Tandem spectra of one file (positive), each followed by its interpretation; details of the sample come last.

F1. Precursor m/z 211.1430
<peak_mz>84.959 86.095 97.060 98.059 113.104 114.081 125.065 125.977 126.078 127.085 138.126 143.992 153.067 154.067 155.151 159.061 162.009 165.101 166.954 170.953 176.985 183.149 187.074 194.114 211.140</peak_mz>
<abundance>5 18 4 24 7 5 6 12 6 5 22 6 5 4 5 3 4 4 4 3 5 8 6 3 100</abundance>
Tentatively Cyclo(proline-leucine), CC(C)CC1NC(=O)C2CCCN2C1=O or a related isomer (C11H18N2O2, [M+H]+). RT 4.5 min.

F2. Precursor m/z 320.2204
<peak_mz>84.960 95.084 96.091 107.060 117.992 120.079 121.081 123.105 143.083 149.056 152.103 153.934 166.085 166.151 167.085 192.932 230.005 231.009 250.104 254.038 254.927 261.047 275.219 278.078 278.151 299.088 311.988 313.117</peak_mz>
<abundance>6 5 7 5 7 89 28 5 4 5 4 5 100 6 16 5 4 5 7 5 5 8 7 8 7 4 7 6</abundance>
Tentatively Phe-C10:0, CCCCCCCCCC(=O)NC(Cc1ccccc1)C(=O)O or a related isomer (C19H29NO3, [M+H]+). This scan alone may not settle the call. RT 4.5 min.
Ranked candidates for C19H29NO3 [M+H]+: 0.37 Phe-C10:0, CCCCCCCCCC(=O)NC(Cc1ccccc1)C(=O)O; 0.16 2-(3,7-dimethyloctanoylamino)-3-phenylpropanoic acid, CC(C)CCCC(C)CC(=O)NC(Cc1ccccc1)C(=O)O; 0.47 not listed
Peak formulas, by exact mass: 95.084 C7H11+; 143.083 C11H11+; 166.085 C9H12NO2+; 167.085 C13H11+

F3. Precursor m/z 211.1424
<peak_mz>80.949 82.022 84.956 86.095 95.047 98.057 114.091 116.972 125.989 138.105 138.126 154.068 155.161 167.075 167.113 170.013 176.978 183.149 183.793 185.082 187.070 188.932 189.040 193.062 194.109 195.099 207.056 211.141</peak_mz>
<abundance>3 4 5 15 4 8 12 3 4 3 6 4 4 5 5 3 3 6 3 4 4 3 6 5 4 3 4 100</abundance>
Tentatively Cyclo(proline-leucine), CC(C)CC1NC(=O)C2CCCN2C1=O or a related isomer (C11H18N2O2, [M+H]+). RT 4.5 min.

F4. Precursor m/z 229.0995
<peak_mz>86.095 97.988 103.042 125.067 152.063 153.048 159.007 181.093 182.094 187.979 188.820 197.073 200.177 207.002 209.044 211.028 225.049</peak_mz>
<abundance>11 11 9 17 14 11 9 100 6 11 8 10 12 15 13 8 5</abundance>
Ion formula probably C10H17N2O2S+. This spectrum alone may not be enough to confirm it. RT 4.6 min.

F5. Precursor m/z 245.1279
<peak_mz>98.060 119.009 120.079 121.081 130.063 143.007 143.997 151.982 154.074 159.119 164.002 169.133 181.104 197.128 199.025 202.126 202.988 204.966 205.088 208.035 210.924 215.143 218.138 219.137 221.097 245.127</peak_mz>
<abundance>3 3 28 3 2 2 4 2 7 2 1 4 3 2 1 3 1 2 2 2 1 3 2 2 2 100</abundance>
Ion C14H17N2O2+, likely [M+H]+ of C14H16N2O2; structure open. RT 4.6 min.
Ranked candidates for C14H16N2O2 [M+H]+: 0.17 cyclo(L-Phe-D-Pro), O=C1NC(Cc2ccccc2)C(=O)N2CCCC12; 0.83 not listed
Peak formulas, by exact mass: 98.060 C5H8NO+; 130.063 C9H8N+; 245.127 C14H17N2O2+ precursor

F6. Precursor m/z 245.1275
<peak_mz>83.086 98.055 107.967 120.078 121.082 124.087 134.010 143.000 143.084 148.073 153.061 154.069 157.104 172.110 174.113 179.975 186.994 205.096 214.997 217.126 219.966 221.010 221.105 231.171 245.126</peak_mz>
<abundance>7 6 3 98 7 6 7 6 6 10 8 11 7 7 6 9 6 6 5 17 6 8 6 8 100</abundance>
Ion C14H17N2O2+, likely [M+H]+ of C14H16N2O2; structure open. Much of the strong signal is not assigned to this ion. RT 4.6 min.

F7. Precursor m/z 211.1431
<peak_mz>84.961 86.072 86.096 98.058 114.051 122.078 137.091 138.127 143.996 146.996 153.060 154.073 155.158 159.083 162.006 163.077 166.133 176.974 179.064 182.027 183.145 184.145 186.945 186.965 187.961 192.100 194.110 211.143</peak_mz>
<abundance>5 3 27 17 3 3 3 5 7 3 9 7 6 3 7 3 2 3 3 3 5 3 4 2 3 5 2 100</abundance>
Ion C11H19N2O2+, likely [M+H]+ of C11H18N2O2; structure open. RT 4.7 min.

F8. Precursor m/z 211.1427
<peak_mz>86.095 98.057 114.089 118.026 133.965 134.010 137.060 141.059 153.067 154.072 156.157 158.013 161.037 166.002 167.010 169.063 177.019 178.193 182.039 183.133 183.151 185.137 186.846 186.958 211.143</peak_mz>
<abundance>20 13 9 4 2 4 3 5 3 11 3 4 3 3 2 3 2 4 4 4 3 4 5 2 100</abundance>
Tentatively Cyclo(proline-leucine), CC(C)CC1NC(=O)C2CCCN2C1=O or a related isomer (C11H18N2O2, [M+H]+). RT 4.7 min.

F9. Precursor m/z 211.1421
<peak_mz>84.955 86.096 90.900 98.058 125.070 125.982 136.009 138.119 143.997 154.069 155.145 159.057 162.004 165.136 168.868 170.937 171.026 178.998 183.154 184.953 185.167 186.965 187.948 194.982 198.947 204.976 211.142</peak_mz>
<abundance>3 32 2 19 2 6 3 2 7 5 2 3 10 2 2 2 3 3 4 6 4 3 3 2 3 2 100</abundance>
Composition C11H19N2O2+; not identified further. This scan alone may not settle the call. RT 4.8 min.

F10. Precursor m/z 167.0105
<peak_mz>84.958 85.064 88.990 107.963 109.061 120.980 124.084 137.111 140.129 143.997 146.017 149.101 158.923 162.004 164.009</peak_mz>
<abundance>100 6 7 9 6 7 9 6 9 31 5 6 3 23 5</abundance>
Likely inorganic or metal-containing ion. RT 4.8 min.

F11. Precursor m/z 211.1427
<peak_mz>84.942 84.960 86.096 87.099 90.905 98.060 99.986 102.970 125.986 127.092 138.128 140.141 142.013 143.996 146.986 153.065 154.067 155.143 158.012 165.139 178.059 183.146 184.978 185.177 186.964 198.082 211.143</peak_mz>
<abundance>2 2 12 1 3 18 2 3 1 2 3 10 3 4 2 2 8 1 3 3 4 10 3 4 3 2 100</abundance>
Ion C11H19N2O2+, likely [M+H]+ of C11H18N2O2; structure open. RT 4.9 min.

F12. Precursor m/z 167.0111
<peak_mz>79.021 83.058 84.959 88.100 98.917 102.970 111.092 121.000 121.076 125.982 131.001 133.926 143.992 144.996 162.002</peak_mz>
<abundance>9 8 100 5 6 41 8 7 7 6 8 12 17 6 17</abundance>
Likely inorganic or metal-containing ion. RT 4.9 min.

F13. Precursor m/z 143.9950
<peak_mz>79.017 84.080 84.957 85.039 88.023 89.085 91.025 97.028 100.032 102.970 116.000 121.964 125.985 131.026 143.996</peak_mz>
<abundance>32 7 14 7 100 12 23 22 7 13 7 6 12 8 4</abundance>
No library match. No formula scored well. Neutral losses: H2O to 125.985. Low-mass fragments fit 79.017 C5H3O+. RT 5.1 min.

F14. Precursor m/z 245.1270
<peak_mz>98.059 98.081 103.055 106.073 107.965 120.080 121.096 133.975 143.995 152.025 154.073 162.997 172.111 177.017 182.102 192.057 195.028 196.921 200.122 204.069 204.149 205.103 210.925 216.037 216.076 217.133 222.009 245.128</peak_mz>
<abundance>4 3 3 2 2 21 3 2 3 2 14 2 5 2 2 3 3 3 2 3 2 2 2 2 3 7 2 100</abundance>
Ion C14H17N2O2+, likely [M+H]+ of C14H16N2O2; structure open. RT 5.1 min.

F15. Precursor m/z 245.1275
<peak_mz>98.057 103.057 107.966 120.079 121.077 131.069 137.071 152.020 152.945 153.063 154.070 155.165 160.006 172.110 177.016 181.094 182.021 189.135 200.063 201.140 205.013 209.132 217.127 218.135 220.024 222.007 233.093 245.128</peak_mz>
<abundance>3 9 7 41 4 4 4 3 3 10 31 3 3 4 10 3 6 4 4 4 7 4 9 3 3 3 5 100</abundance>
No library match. No formula scored well. Low-mass fragments fit 172.110 C12H14N+. RT 5.2 min.

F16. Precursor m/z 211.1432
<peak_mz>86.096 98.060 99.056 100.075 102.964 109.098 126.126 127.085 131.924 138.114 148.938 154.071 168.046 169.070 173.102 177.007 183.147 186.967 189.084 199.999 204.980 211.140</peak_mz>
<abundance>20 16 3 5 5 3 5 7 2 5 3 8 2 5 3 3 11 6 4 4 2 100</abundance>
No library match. Formula candidates: C11H19N2O2+, score 0.40. Neutral losses: CO to 183.147. Low-mass fragments fit 126.126 C8H16N+, 100.075 C5H10NO+, 98.060 C5H8NO+, 86.096 C5H12N+. Commonly read as 86.096 (leucine or isoleucine immonium), though other structures fit. RT 5.2 min.

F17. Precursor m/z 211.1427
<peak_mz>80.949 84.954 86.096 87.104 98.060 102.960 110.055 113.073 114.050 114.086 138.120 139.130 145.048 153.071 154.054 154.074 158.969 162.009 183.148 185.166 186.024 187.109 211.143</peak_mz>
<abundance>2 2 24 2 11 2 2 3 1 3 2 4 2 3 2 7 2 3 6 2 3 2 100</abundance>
Ion C11H19N2O2+, likely [M+H]+ of C11H18N2O2; structure open. Class: Carboxylic acids and derivatives. RT 5.2 min.
Ranked candidates for C11H18N2O2 [M+H]+: 0.18 Cyclo(proline-leucine), CC(C)CC1NC(=O)C2CCCN2C1=O; 0.05 CCCCC1NC(=O)C2CCCN2C1=O; 0.77 not listed
Peak formulas, by exact mass: 86.096 C5H12N+; 98.060 C5H8NO+; 183.148 C10H19N2O+; 211.143 C11H19N2O2+ precursor

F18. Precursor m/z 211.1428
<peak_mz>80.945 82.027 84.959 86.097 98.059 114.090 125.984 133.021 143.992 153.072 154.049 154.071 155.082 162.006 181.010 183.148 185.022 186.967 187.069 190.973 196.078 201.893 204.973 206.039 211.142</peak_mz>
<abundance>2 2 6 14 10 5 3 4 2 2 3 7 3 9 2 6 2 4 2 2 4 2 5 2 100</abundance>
Composition C11H19N2O2+; not identified further. RT 5.2 min.

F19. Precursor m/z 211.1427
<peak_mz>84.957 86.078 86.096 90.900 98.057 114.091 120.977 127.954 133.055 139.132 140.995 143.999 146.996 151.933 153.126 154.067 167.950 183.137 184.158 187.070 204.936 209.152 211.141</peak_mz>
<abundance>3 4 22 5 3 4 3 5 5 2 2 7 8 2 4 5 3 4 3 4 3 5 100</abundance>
Ion C11H19N2O2+, likely [M+H]+ of C11H18N2O2; structure open. RT 5.2 min.

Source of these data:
Study organism: Homo sapiens
MS platform: maXis
Preparation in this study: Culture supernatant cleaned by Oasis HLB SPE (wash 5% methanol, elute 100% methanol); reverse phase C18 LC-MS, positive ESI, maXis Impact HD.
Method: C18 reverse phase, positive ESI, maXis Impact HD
Strain: Megasphaera sp. DNF00912
Extract: SPE, 100% methanol elution
Medium: tryptic soy broth
Material: culture supernatant
Setting: anaerobic
Title: HMP cultures full set
Keywords: bacteria, cultures, gut
MassIVE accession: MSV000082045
